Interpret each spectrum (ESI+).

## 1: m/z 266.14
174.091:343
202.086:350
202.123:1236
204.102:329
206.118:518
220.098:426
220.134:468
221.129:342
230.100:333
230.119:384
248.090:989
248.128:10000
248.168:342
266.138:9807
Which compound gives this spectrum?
Probably not a sample metabolite as such: calcium adduct ion, CaC11H25NO2Na+. (p = 0.70). Retention time: 3.0 min.

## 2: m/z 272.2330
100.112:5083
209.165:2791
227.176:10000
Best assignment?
Small ions: 100.112 C6H14N+. Retention time: 3.0 min.

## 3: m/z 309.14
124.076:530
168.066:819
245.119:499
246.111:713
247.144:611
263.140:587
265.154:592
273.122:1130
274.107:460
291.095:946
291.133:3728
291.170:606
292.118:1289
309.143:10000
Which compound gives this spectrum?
Reads as metal adduct ion. (p = 0.69). Retention time: 3.1 min.

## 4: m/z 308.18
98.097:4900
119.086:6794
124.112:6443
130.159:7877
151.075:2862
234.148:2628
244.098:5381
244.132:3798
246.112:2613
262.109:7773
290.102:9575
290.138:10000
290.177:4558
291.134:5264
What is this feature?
Small ions: 130.159 C8H20N+, 124.112 C8H14N+, 119.086 C9H11+, 98.097 C6H12N+. Retention time: 3.1 min.

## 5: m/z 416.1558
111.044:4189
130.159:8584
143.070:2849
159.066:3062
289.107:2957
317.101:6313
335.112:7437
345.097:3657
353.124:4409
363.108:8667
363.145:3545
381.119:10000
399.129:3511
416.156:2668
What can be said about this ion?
Small ions: 143.070 C7H11O3+, 130.159 C8H20N+, 111.044 C6H7O2+. Retention time: 3.1 min.

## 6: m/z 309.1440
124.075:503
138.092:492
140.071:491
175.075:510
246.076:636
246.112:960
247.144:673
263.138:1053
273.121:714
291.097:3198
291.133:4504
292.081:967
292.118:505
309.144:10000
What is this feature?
Small ions: 140.071 C7H10NO2+, 138.092 C8H12NO+, 124.075 C7H10NO+. Retention time: 3.1 min.

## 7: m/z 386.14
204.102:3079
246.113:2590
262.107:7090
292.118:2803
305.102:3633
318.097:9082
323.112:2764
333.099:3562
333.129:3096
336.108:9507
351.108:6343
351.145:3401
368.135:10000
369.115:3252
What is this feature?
Probably not a sample metabolite as such: calcium adduct ion, CaC12H30N2O7S+. (p = 0.64). Retention time: 3.2 min.

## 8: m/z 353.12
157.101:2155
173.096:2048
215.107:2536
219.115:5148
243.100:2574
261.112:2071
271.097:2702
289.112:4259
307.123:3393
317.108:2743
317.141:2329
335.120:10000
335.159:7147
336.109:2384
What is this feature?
Probably not a sample metabolite as such: calcium adduct ion, CaC15H25N2O3S+. (p = 0.65). Retention time: 3.2 min.

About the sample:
Source given for the study: environmental samples
Mass spectrometer: Q Exactive
Study design: Non-targeted LC-MS/MS of dissolved organic matter extracted from coral reef seawater collected during a cruise across several reef sites. The design compares reef water samples from different sites, with system blanks as controls.
Run details: extract: PPL solid phase extraction; setting: coral reef; material: coral reef seawater dissolved organic matter
Title: Coral Reef DOM - HRAMP
Tags: Coral reef, DOM, Dissolved Organic Matter, Environmental Metabolomics
